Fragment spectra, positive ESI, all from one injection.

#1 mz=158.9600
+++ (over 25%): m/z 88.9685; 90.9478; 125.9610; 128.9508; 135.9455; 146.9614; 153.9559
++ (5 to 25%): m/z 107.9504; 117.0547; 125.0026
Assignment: Reads as inorganic or metal-containing ion. (p = 0.80). Elutes at 0.5 min.

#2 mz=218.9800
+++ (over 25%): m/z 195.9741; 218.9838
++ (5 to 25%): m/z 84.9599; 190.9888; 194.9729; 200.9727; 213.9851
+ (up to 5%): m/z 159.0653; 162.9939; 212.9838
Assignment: Reads as inorganic or metal-containing ion. (p = 0.80). Elutes at 0.6 min.

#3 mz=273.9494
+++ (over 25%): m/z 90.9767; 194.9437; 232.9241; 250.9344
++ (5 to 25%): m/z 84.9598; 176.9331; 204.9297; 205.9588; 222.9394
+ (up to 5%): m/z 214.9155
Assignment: Reads as inorganic or metal-containing ion. (p = 0.80). Elutes at 0.6 min.

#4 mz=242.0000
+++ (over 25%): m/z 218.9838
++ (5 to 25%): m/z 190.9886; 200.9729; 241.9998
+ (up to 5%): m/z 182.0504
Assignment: Reads as inorganic or metal-containing ion. (p = 0.80). Elutes at 0.6 min.

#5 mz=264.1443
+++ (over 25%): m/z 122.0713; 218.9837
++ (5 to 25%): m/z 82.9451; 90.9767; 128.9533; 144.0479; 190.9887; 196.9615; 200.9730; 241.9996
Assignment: Tentative composition C11H22NO6+. A better scan would help confirm this. Much of the strong signal is not assigned to this ion. Elutes at 0.6 min.

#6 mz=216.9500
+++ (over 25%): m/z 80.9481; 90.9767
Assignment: Reads as inorganic or metal-containing ion. A better scan would help confirm this. (p = 0.65). Elutes at 0.6 min.

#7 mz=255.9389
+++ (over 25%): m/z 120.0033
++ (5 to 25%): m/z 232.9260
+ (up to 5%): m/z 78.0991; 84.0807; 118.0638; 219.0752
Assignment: Reads as inorganic or metal-containing ion. A better scan would help confirm this. (p = 0.78). Elutes at 0.6 min.

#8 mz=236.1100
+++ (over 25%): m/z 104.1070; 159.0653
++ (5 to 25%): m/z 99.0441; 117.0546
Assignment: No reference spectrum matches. No confident formula. By mass alone: 104.1070 C5H14NO+. Commonly read as 104.1070 (choline), though other structures fit. Elutes at 0.6 min.

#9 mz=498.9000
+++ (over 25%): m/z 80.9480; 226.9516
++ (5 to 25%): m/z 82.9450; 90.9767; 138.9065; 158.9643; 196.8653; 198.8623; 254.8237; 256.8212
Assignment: Reads as inorganic or metal-containing ion. (p = 0.80). Elutes at 0.6 min.

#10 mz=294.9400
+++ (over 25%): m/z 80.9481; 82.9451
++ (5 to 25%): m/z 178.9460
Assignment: Reads as inorganic or metal-containing ion. (p = 0.80). Elutes at 0.6 min.

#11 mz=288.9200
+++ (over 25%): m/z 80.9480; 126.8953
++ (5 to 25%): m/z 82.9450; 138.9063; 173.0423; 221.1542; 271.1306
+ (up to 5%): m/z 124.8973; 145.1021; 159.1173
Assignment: Reads as inorganic or metal-containing ion. (p = 0.80). Elutes at 0.6 min.

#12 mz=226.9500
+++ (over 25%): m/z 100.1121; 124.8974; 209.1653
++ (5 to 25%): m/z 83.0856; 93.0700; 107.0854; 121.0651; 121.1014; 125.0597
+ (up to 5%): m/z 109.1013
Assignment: Reads as inorganic or metal-containing ion. A better scan would help confirm this. (p = 0.78). Elutes at 0.6 min.

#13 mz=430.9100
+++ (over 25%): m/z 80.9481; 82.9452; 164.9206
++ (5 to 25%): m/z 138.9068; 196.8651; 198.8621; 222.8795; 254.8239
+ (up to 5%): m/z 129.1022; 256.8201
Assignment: Reads as inorganic or metal-containing ion. (p = 0.80). Elutes at 0.6 min.

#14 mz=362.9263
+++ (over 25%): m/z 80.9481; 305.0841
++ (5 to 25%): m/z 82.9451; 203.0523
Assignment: Reads as inorganic or metal-containing ion. A better scan would help confirm this. (p = 0.78). Elutes at 0.6 min.

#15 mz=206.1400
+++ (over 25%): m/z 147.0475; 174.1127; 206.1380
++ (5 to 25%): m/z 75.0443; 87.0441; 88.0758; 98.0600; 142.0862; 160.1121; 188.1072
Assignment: C9H20NO4+; most likely C9H19NO4 as [M+H]+. No structure assigned. (p = 0.79). Elutes at 0.6 min.
Candidates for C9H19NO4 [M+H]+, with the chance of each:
- 4-(dimethylamino)-2-methoxy-6-methyloxane-3,5-diol, COC1OC(C)C(O)C(N(C)C)C1O 0.26
- other 0.74
Annotated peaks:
- m/z 75.0443 C3H7O2+
- m/z 87.0441 C4H7O2+
- m/z 88.0758 C4H10NO+
- m/z 98.0600 C5H8NO+
- m/z 142.0862 C7H12NO2+ (loss of C2H8O2)
- m/z 174.1127 C8H16NO3+ (loss of CH4O)
- m/z 206.1380 precursor

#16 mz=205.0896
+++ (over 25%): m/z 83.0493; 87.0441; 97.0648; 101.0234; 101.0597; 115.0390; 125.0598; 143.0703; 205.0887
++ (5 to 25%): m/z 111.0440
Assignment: Tentative composition C9H17O3S+. A better scan would help confirm this. (p = 0.69). Elutes at 0.7 min.
Annotated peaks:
- m/z 83.0493 C5H7O+
- m/z 87.0441 C4H7O2+
- m/z 97.0648 C6H9O+
- m/z 101.0234 C4H5O3+
- m/z 101.0597 C5H9O2+
- m/z 111.0440 C6H7O2+ (loss of C3H10OS)
- m/z 115.0390 C5H7O3+ (loss of C4H10S)
- m/z 125.0598 C7H9O2+ (loss of C2H8OS)
- m/z 143.0703 C7H11O3+ (loss of C2H6S)
- m/z 205.0887 precursor

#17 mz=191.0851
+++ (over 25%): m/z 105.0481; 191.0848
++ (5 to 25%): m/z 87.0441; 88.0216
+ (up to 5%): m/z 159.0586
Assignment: C7H15N2O2S+; most likely C7H14N2O2S as [M+H]+. No structure assigned. (p = 0.83). Elutes at 0.7 min.
Annotated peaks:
- m/z 87.0441 C4H7O2+
- m/z 88.0216 C3H6NS+
- m/z 105.0481 C3H9N2S+ (loss of C4H6O2)
- m/z 159.0586 C6H11N2OS+ (loss of CH4O)
- m/z 191.0848 precursor

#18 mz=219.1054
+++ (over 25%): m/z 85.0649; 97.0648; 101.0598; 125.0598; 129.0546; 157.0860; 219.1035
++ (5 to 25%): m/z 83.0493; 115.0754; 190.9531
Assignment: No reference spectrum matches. Formula candidates: C10H19O3S+ (score 0.36, explains 81%). By mass alone: 157.0860 C8H13O3+, 129.0546 C6H9O3+, 115.0754 C6H11O2+, 101.0598 C5H9O2+, 97.0648 C6H9O+, 85.0649 C5H9O+, 83.0493 C5H7O+. Elutes at 0.7 min.

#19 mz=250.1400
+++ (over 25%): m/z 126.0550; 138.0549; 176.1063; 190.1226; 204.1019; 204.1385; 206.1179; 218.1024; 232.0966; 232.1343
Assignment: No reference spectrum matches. No confident formula. By mass alone: 126.0550 C6H8NO2+. Elutes at 0.7 min.

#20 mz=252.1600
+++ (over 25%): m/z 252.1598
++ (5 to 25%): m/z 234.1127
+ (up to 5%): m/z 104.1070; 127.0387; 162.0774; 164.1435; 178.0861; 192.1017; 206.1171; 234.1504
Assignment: Tentative composition C14H22NO3+. Elutes at 0.7 min.

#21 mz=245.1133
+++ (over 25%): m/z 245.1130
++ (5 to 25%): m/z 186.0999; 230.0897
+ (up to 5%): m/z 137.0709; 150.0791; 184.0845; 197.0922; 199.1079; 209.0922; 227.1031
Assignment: Likely Palythine, COC1=C(NCC(=O)O)CC(O)(CO)CC1=N (C10H16N2O5, [M+H]+). (p = 0.79). Elutes at 0.7 min.
Candidates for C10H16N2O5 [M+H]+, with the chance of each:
- Palythine, COC1=C(NCC(=O)O)CC(O)(CO)CC1=N 0.79
- other 0.21
Annotated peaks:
- m/z 137.0709 C7H9N2O+
- m/z 197.0922 C9H13N2O3+ (loss of CH4O2)
- m/z 199.1079 C9H15N2O3+ (loss of CH2O2)
- m/z 209.0922 C10H13N2O3+ (loss of 2 H2O)
- m/z 227.1031 C10H15N2O4+ (loss of H2O)
- m/z 230.0897 C9H14N2O5+•
- m/z 245.1130 precursor

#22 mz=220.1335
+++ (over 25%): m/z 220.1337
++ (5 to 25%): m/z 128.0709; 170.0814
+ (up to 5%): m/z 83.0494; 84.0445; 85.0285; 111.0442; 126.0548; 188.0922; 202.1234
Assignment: C13H18NO2+; most likely C13H17NO2 as [M+H]+. No structure assigned. (p = 0.77). Elutes at 0.7 min.
Annotated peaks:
- m/z 83.0494 C5H7O+
- m/z 84.0445 C4H6NO+
- m/z 85.0285 C4H5O2+
- m/z 111.0442 C6H7O2+
- m/z 126.0548 C6H8NO2+ (loss of C7H10)
- m/z 128.0709 C6H10NO2+ (loss of C7H8)
- m/z 202.1234 C13H16NO+ (loss of H2O)
- m/z 220.1337 precursor

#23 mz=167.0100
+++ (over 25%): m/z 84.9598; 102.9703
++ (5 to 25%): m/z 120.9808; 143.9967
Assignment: Probably not a sample metabolite as such: calcium adduct ion, CaC3H8N2O2Na+. (p = 0.86). Elutes at 0.7 min.

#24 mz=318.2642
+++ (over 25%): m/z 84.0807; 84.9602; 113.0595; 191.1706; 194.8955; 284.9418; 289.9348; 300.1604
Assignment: Tentative composition C17H36NO4+. Elutes at 0.8 min.

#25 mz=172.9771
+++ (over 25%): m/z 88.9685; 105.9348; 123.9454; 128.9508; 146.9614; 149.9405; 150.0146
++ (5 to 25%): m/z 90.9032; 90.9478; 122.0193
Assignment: Reads as inorganic or metal-containing ion. (p = 0.80). Elutes at 0.8 min.

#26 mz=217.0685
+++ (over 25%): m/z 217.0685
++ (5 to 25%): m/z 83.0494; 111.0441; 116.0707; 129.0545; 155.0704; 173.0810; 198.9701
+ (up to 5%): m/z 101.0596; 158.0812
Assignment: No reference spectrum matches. No confident formula. By mass alone: 101.0596 C5H9O2+. Elutes at 0.8 min.

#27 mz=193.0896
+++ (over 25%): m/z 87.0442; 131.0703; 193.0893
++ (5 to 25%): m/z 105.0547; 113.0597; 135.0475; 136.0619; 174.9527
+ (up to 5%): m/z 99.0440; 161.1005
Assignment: Tentative composition C8H17O3S+. A better scan would help confirm this. (p = 0.87). Elutes at 0.8 min.
Candidates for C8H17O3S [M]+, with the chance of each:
- COC(=O)C(O)CCC[S+](C)C (in silico) 0.10
- other 0.90
Annotated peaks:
- m/z 87.0442 C4H7O2+
- m/z 99.0440 C5H7O2+ (loss of C3H10OS)
- m/z 105.0547 C4H9O3+ (loss of C4H8S)
- m/z 113.0597 C6H9O2+ (loss of C2H8OS)
- m/z 131.0703 C6H11O3+ (loss of C2H6S)
- m/z 135.0475 C5H11O2S+ (loss of C3H6O)
- m/z 193.0893 precursor

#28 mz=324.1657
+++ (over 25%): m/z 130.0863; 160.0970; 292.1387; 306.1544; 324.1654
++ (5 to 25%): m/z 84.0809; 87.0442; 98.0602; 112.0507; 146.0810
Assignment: C13H26NO8+; most likely C13H25NO8 as [M+H]+. No structure assigned. A better scan would help confirm this. (p = 0.81). Elutes at 0.9 min.
Annotated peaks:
- m/z 84.0809 C5H10N+
- m/z 87.0442 C4H7O2+
- m/z 98.0602 C5H8NO+
- m/z 130.0863 C6H12NO2+
- m/z 146.0810 C6H12NO3+
- m/z 160.0970 C7H14NO3+
- m/z 292.1387 C12H22NO7+ (loss of CH4O)
- m/z 306.1544 C13H24NO7+ (loss of H2O)
- m/z 324.1654 precursor

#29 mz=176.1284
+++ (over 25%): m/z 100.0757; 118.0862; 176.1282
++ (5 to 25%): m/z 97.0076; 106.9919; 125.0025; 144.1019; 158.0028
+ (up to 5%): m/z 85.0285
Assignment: C8H18NO3+; most likely C8H17NO3 as [M+H]+. No structure assigned. (p = 0.76). Elutes at 0.9 min.
Annotated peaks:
- m/z 85.0285 C4H5O2+ (loss of C4H13NO)
- m/z 100.0757 C5H10NO+ (loss of C3H8O2)
- m/z 118.0862 C5H12NO2+ (loss of C3H6O)
- m/z 144.1019 C7H14NO2+ (loss of CH4O)
- m/z 176.1282 precursor

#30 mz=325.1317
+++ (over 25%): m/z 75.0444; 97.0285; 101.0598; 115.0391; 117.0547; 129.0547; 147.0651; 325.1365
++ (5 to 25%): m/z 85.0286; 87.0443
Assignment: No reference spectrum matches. Formula candidates: C15H22N2O4P+ (score 0.29, explains 91%). By mass alone: 129.0547 C6H9O3+, 117.0547 C5H9O3+, 115.0391 C5H7O3+, 101.0598 C5H9O2+, 97.0285 C5H5O2+, 87.0443 C4H7O2+, 85.0286 C4H5O2+, 75.0444 C3H7O2+. Elutes at 0.9 min.

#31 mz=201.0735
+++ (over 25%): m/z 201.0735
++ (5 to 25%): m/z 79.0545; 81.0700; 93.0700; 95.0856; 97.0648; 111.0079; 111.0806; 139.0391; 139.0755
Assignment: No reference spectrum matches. No confident formula. Elutes at 0.9 min.

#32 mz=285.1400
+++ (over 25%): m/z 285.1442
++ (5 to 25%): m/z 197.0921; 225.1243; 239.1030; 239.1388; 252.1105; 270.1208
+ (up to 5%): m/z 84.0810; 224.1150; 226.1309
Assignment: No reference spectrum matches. No confident formula. By mass alone: 84.0810 C5H10N+. Commonly read as 84.0810 (lysine or pipecolate immonium), though other structures fit. Elutes at 0.9 min.

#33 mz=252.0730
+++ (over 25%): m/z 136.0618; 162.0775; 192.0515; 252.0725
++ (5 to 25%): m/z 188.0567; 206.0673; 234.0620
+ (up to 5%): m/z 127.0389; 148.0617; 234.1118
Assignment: Likely 2-(9H-purin-6-ylamino)butanedioic acid, O=C(O)CC(Nc1ncnc2[nH]cnc12)C(=O)O (C9H9N5O4, [M+H]+). (p = 0.70). Elutes at 0.9 min.
Candidates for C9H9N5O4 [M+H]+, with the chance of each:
- 2-(9H-purin-6-ylamino)butanedioic acid, O=C(O)CC(Nc1ncnc2[nH]cnc12)C(=O)O 0.70
- other 0.30
Annotated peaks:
- m/z 127.0389 C6H7O3+
- m/z 136.0618 C5H6N5+ protonated adenine
- m/z 148.0617 C6H6N5+
- m/z 162.0775 C7H8N5+ (loss of C2H2O4)
- m/z 188.0567 C8H6N5O+ (loss of CH2O2 + H2O)
- m/z 192.0515 C7H6N5O2+ (piece *C(Nc1ncnc2[nH]cnc12)C(=O)O)
- m/z 206.0673 C8H8N5O2+ (loss of CH2O2)
- m/z 234.0620 C9H8N5O3+ (loss of H2O)
- m/z 252.0725 precursor

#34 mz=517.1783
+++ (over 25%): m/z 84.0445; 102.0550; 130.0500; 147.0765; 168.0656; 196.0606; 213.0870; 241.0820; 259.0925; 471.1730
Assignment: Tentative composition C20H29N4O12+. Class: Carboxylic acids and derivatives. (p = 0.80). Elutes at 0.9 min.
Annotated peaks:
- m/z 84.0445 C4H6NO+
- m/z 102.0550 C4H8NO2+
- m/z 130.0500 C5H8NO3+
- m/z 147.0765 C5H11N2O3+
- m/z 168.0656 C8H10NO3+
- m/z 196.0606 C9H10NO4+
- m/z 213.0870 C9H13N2O4+
- m/z 241.0820 C10H13N2O5+
- m/z 259.0925 C10H15N2O6+
- m/z 471.1730 C19H27N4O10+ (loss of CH2O2)

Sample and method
Source given for the study: environmental samples
Instrument: Q Exactive
Setting: coral reef, Moorea
Extract: solid-phase extraction (PPL)
Material: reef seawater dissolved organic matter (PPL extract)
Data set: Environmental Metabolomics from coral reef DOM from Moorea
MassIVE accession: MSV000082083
